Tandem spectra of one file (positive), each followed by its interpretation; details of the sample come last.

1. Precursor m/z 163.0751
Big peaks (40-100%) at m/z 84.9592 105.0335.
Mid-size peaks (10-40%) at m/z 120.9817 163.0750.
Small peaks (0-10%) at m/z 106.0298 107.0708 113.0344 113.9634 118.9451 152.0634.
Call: C10H11O2+; most likely C10H10O2 as [M+H]+. No structure assigned. Much of the strong signal is not assigned to this ion. RT = 80 s

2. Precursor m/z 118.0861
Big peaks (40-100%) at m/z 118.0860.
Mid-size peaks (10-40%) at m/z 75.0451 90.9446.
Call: Tentative composition C5H12NO2+. This scan alone may not settle the call. RT = 80 s

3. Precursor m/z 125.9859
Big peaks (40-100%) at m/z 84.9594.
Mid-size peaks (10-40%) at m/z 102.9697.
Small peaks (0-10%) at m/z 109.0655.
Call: Reads as calcium adduct ion (CaC3H4NO2+). Confidence 0.65. RT = 81 s

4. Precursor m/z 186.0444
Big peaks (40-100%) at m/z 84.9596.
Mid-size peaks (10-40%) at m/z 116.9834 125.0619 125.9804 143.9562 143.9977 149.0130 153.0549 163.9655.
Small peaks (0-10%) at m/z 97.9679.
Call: Mass differences fit C3H6 to 143.9977. RT = 81 s

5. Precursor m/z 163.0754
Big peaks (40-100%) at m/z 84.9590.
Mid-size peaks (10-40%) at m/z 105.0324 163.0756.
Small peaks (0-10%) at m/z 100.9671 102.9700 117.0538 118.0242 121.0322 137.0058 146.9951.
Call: Composition C10H11O2+; not identified further. Much of the strong signal is not assigned to this ion. RT = 82 s

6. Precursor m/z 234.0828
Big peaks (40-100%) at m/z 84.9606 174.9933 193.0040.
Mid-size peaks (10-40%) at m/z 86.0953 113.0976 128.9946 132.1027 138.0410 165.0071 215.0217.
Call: Small ions: 86.0953 C5H12N+. Possible markers: 86.0953 (leucine or isoleucine immonium). RT = 83 s

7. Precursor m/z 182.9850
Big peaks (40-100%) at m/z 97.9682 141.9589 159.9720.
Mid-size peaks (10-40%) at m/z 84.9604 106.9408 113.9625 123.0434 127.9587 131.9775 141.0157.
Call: Likely inorganic or metal-containing ion. Confidence 0.80. RT = 85 s

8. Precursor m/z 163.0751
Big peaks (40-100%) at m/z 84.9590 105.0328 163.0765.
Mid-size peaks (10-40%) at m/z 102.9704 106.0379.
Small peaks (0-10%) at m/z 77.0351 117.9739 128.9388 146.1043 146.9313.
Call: Composition C10H11O2+; not identified further. RT = 85 s

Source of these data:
Species: Homo sapiens
Instrument: maXis
Preparation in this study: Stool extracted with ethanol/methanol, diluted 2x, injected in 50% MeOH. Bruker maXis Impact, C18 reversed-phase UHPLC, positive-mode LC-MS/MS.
Material: stool
Extract: 90% EtOH
Clinical group: vaginal birth
Treatment: antibiotic use within <1 week
Data set: CMI - UVA Fecal Metabolomics Longitudinal Dataset
